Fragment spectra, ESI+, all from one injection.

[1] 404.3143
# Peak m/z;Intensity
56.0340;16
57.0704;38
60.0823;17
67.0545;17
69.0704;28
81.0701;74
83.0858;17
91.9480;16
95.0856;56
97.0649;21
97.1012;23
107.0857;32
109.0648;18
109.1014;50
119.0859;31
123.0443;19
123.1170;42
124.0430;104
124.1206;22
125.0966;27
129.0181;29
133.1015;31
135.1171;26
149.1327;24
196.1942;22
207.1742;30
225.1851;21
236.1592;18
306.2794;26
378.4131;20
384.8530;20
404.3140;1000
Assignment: Fragments with one fitting formula: 149.1327 C11H17+, 135.1171 C10H15+, 133.1015 C10H13+, 125.0966 C8H13O+, 123.1170 C9H15+, 123.0443 C7H7O2+, 119.0859 C9H11+, 109.1014 C8H13+, 109.0648 C7H9O+, 107.0857 C8H11+, 97.1012 C7H13+, 97.0649 C6H9O+, 95.0856 C7H11+, 83.0858 C6H11+, 81.0701 C6H9+, 69.0704 C5H9+, 67.0545 C5H7+, 57.0704 C4H9+. No confident formula. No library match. Retention 6.3 min.

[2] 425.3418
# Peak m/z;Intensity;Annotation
55.0548;99;C4H7+
57.0704;116;C4H9+
67.0547;136;C5H7+
69.0703;247;C5H9+
71.0859;224;C5H11+
81.0702;531;C6H9+
83.0858;250;C6H11+
89.0599;372;
93.0700;167;C7H9+
95.0857;416;C7H11+
97.1013;123;C7H13+
99.0806;114;C6H11O+
100.0759;128;
105.0701;126;C8H9+
107.0857;186;C8H11+
109.1013;415;C8H13+
119.0857;162;C9H11+
121.1014;208;
123.1169;181;C9H15+
125.0963;108;C8H13O+
133.0861;270;
133.1013;156;C10H13+
135.1169;192;C10H15+
147.1171;129;C11H15+
149.0235;139;
149.0963;142;C10H13O+
149.1328;149;C11H17+
151.0756;148;C9H11O2+
161.1327;107;C12H17+
165.0912;1000;C10H13O2+
166.0948;143;
175.1485;106;C13H19+
191.1071;136;C12H15O2+
205.1224;91;C13H17O2+
239.1496;189;
391.3224;185;
Assignment: C29H45O2+; most likely C29H44O2 as [M+H]+. No structure assigned. Likely class: Prenol lipids. (p = 0.81). Retention 6.5 min.
Ranked candidates: alpha-Tocotrienol, CC(C)=CCCC(C)=CCCC(C)=CCCC1(C)CCc2c(C)c(O)c(C)c(C)c2O1 as [M+H]+: 50%; C=C(CCC=C(C)CCC=C(C)CCC=C(C)C)CCc1c(C)c(O)c(C)c(C)c1O as [M+H]+: 7%; CC(C)=CCCC(C)=CCCC(C)=CCCC(C)(O)CCc1c(C)c(O)c(C)c(C)c1O as [M+H-H2O]+: 5%; C=CC(=C(C)CCC=C(C)CCCC(C)C)C1(C)CCc2c(C)c(O)c(C)c(C)c2O1 as [M+H]+: 4%; CC(C)=CCCC(C)=CCCC(C)=CCCC(C)(O)CCc1c(C)c(C)c(O)c(O)c1C as [M+H-H2O]+: 4%; not listed: 30%

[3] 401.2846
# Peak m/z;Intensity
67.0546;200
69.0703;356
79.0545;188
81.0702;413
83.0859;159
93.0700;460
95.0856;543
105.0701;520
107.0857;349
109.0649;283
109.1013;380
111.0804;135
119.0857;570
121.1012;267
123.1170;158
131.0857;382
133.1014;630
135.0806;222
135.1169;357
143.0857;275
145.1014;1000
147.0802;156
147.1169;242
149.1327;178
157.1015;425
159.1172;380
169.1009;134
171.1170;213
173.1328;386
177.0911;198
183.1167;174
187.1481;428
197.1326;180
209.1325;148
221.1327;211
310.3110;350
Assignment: Ranked ion formulas (unconfirmed): C29H37O+ (95% of fragment height). If C29H37O+: fragment formulas: 221.1327 C17H17+, 209.1325 C16H17+, 197.1326 C15H17+, 187.1481 C14H19+, 183.1167 C14H15+, 173.1328 C13H17+, 171.1170 C13H15+, 169.1009 C13H13+, 159.1172 C12H15+, 157.1015 C12H13+, 149.1327 C11H17+, 147.1169 C11H15+, 147.0802 C10H11O+, 145.1014 C11H13+, 143.0857 C11H11+, 135.1169 C10H15+, 135.0806 C9H11O+, 133.1014 C10H13+, 131.0857 C10H11+, 123.1170 C9H15+, 119.0857 C9H11+, 111.0804 C7H11O+, 109.1013 C8H13+, 109.0649 C7H9O+, 107.0857 C8H11+, 105.0701 C8H9+, 95.0856 C7H11+, 93.0700 C7H9+, 83.0859 C6H11+, 81.0702 C6H9+, 79.0545 C6H7+, 69.0703 C5H9+, 67.0546 C5H7+. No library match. Retention 6.2 min.

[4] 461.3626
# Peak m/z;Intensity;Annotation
67.0547;44;C5H7+
69.0703;85;C5H9+
81.0702;163;C6H9+
83.0858;40;C6H11+
93.0700;75;C7H9+
95.0857;148;C7H11+
105.0701;39;
107.0857;74;C8H11+
109.1014;163;C8H13+
119.0858;61;C9H11+
121.1014;51;
123.1170;59;C9H15+
127.1119;43;C8H15O+
130.0501;37;
133.1014;68;C10H13+
135.1171;133;C10H15+
145.1014;39;
147.1172;59;C11H15+
149.0966;48;C10H13O+
149.1327;42;C11H17+
153.1278;60;C10H17O+
162.0222;165;
164.0835;219;C10H12O2+•
165.0913;1000;C10H13O2+
166.0943;65;
177.0913;37;
179.0705;157;C10H11O3+
187.0756;198;C12H11O2+
189.1643;44;C14H21+
191.1069;35;
205.1226;104;C13H17O2+
227.1069;39;
253.1226;41;
426.3493;69;
444.3602;209;C29H48O3+•
445.3641;44;
Assignment: C29H49O4+; most likely C29H48O4 as [M+H]+. No structure assigned. Likely class: Prenol lipids. (p = 0.89). Retention 6.4 min.
Ranked candidates for C29H48O4 [M+H]+: 13'-carboxy-alpha-tocopherol, Cc1c(C)c2c(c(C)c1O)CCC(C)(CCCC(C)CCCC(C)CCCC(C)C(=O)O)O2: 30%; not listed: 70%

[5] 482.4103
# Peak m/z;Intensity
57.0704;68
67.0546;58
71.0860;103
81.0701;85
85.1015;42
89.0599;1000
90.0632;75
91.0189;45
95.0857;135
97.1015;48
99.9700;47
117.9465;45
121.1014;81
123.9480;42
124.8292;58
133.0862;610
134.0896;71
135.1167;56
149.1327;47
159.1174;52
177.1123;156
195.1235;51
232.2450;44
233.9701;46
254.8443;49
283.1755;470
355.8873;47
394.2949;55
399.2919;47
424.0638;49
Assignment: Fragments with one fitting formula: 159.1174 C12H15+, 135.1167 C10H15+, 133.0862 C6H13O3+, 95.0857 C7H11+, 89.0599 C4H9O2+, 81.0701 C6H9+, 71.0860 C5H11+, 67.0546 C5H7+, 57.0704 C4H9+. No confident formula. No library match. Retention 7.1 min.

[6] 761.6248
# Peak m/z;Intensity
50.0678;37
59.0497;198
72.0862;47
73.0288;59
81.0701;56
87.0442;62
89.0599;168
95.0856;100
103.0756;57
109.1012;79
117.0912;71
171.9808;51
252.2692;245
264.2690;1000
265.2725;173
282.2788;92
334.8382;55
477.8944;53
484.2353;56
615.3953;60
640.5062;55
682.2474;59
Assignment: Fragments with one fitting formula: 117.0912 C6H13O2+, 109.1012 C8H13+, 103.0756 C5H11O2+, 95.0856 C7H11+, 89.0599 C4H9O2+, 87.0442 C4H7O2+, 81.0701 C6H9+, 73.0288 C3H5O2+, 59.0497 C3H7O+. No confident formula. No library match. Retention 7.9 min.

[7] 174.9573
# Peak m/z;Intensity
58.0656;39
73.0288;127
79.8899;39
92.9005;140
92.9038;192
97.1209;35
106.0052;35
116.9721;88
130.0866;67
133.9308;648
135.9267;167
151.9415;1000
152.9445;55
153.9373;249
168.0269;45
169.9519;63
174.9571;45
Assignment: Likely inorganic or metal-containing ion. (p = 0.80). Retention 8.3 min.

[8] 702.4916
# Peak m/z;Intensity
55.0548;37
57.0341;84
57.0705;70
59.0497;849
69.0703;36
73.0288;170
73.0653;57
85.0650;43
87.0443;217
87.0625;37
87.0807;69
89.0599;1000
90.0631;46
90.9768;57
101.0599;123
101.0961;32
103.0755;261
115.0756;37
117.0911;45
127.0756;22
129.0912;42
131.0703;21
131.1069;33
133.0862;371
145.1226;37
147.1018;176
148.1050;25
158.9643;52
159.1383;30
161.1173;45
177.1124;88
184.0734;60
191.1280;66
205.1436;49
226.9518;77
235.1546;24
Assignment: Fragments with one fitting formula: 147.1018 C7H15O3+, 133.0862 C6H13O3+, 103.0755 C5H11O2+, 101.0599 C5H9O2+, 89.0599 C4H9O2+, 87.0807 C5H11O+, 87.0443 C4H7O2+, 73.0653 C4H9O+, 73.0288 C3H5O2+, 59.0497 C3H7O+, 57.0341 C3H5O+. Ranked ion formulas (unconfirmed): C34H73NO11P+ (84% of fragment height). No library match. Retention 8.1 min.

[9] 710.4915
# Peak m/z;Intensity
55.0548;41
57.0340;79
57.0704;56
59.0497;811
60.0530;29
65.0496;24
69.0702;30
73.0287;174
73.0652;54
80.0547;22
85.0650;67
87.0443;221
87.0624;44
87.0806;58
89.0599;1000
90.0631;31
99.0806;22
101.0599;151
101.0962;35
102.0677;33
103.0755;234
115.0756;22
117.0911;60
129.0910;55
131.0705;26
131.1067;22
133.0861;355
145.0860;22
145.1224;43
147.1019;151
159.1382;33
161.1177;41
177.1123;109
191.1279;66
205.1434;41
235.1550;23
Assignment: Fragments with one fitting formula: 147.1019 C7H15O3+, 133.0861 C6H13O3+, 129.0910 C7H13O2+, 117.0911 C6H13O2+, 103.0755 C5H11O2+, 101.0599 C5H9O2+, 89.0599 C4H9O2+, 87.0806 C5H11O+, 87.0443 C4H7O2+, 85.0650 C5H9O+, 73.0652 C4H9O+, 73.0287 C3H5O2+, 59.0497 C3H7O+, 57.0704 C4H9+, 57.0340 C3H5O+. No confident formula. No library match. Retention 8.2 min.

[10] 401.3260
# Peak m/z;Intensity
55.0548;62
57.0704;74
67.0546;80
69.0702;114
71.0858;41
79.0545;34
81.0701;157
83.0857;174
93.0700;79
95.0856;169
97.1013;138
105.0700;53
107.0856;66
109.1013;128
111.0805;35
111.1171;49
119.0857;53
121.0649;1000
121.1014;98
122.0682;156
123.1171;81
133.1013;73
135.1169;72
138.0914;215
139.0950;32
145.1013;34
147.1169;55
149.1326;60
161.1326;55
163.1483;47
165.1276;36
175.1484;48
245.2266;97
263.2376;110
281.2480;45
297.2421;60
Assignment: Best ion formula, uncertain: C26H42NO2+. What was isolated is the M+1 isotope of that ion. (p = 0.52). Retention 6.3 min.

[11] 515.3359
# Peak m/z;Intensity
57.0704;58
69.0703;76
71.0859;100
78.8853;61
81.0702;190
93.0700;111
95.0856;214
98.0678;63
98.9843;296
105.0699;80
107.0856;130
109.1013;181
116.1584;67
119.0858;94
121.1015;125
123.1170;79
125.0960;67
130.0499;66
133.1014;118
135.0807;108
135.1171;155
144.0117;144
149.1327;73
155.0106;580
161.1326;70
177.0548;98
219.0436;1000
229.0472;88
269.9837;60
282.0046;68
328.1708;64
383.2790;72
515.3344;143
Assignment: Fragments with one fitting formula: 161.1326 C12H17+, 149.1327 C11H17+, 135.1171 C10H15+, 135.0807 C9H11O+, 133.1014 C10H13+, 130.0499 C5H8NO3+, 125.0960 C8H13O+, 123.1170 C9H15+, 119.0858 C9H11+, 109.1013 C8H13+, 107.0856 C8H11+, 105.0699 C8H9+, 95.0856 C7H11+, 93.0700 C7H9+, 81.0702 C6H9+, 71.0859 C5H11+, 69.0703 C5H9+, 57.0704 C4H9+. No confident formula. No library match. Retention 6.2 min.

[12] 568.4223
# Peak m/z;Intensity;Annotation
55.0548;240;C4H7+
67.0546;257;C5H7+
69.0703;292;C5H9+
70.0655;477;
71.0859;155;C5H11+
81.0701;613;C6H9+
83.0858;196;C6H11+
89.0599;618;
91.0543;294;C7H7+
93.0701;321;C7H9+
95.0856;705;C7H11+
97.1014;140;C7H13+
105.0702;354;C8H9+
107.0857;376;C8H11+
109.1014;399;C8H13+
115.0868;1000;
119.0858;515;C9H11+
121.1014;439;
123.1171;176;C9H15+
131.0859;245;C10H11+
133.0862;300;
133.1014;459;C10H13+
135.0808;118;C9H11O+
135.1171;317;C10H15+
145.1013;400;C11H13+
147.1172;196;C11H15+
149.1327;149;C11H17+
157.1017;171;C12H13+
159.1020;153;C8H15O3+
159.1174;134;C12H15+
161.1329;120;C12H17+
171.1173;138;C13H15+
173.1328;213;C13H17+
175.1486;157;C13H19+
193.0856;327;C11H13O3+
444.3487;164;
Assignment: Best ion formula, uncertain: C32H58NO7+. This spectrum alone may not be enough to confirm it. (p = 0.54). Retention 6.8 min.

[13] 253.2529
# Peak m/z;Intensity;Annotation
52.0035;28;
54.9050;30;
55.0548;92;C4H7+
57.0704;632;C4H9+
58.0737;36;
64.9310;31;
67.0547;237;C5H7+
68.0580;33;
69.0703;175;C5H9+
71.0859;836;C5H11+
72.0892;38;
73.0651;89;C4H9O+
81.0701;783;C6H9+
83.0858;152;C6H11+
87.0442;42;
91.9656;40;
95.0856;410;C7H11+
96.0891;51;
97.1014;199;C7H13+
107.0855;50;C8H11+
109.1015;323;C8H13+
110.1048;39;
111.1170;82;C8H15+
123.1169;351;C9H15+
124.1200;48;
135.1169;106;C10H15+
137.1327;58;C10H17+
141.1276;493;C9H17O+
184.8892;1000;
185.8894;118;
186.8867;35;
212.2375;36;
235.2424;117;C17H31+ loss of H2O
253.2531;300;C17H33O+ (precursor)
Assignment: Ion formula C17H33O+; adduct and structure open. Likely class: Fatty Acyls. (p = 1.00). Retention 6.7 min.

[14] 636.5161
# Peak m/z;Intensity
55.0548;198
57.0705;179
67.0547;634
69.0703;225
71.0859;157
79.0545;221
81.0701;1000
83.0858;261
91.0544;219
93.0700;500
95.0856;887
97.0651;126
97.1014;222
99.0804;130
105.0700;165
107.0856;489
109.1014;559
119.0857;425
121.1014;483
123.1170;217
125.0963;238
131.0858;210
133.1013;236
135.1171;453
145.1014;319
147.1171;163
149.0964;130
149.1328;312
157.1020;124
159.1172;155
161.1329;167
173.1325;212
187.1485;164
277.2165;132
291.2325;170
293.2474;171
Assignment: Fragments with one fitting formula: 173.1325 C13H17+, 161.1329 C12H17+, 159.1172 C12H15+, 149.1328 C11H17+, 149.0964 C10H13O+, 147.1171 C11H15+, 145.1014 C11H13+, 135.1171 C10H15+, 133.1013 C10H13+, 131.0858 C10H11+, 125.0963 C8H13O+, 123.1170 C9H15+, 119.0857 C9H11+, 109.1014 C8H13+, 107.0856 C8H11+, 105.0700 C8H9+, 99.0804 C6H11O+, 97.1014 C7H13+, 97.0651 C6H9O+, 95.0856 C7H11+, 93.0700 C7H9+, 91.0544 C7H7+, 83.0858 C6H11+, 81.0701 C6H9+, 79.0545 C6H7+, 71.0859 C5H11+, 69.0703 C5H9+, 67.0547 C5H7+. Ranked ion formulas (unconfirmed): C45H66NO+ (100% of fragment height). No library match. Retention 7.8 min.

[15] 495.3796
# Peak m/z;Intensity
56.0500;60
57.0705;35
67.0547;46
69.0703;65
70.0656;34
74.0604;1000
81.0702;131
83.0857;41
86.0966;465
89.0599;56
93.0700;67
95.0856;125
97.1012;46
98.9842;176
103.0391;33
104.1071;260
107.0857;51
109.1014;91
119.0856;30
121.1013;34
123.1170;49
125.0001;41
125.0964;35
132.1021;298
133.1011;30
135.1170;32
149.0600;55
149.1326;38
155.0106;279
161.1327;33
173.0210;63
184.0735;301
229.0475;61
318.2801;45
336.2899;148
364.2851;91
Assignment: Fragments with one fitting formula: 132.1021 C6H14NO2+, 109.1014 C8H13+, 107.0857 C8H11+, 104.1071 C5H14NO+, 95.0856 C7H11+, 93.0700 C7H9+, 89.0599 C4H9O2+, 86.0966 C5H12N+, 81.0702 C6H9+, 74.0604 C3H8NO+, 69.0703 C5H9+, 56.0500 C3H6N+. No confident formula. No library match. Retention 6.0 min.

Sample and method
Organism or sample type: Mus musculus
Instrument: Q Exactive
Preparation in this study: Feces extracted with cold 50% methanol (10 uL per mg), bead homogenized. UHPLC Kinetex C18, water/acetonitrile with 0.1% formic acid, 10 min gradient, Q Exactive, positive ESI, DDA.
Method: C18 positive mode DDA Q Exactive
Material: feces
Study: Maternal Infant Mouse Antibiotics
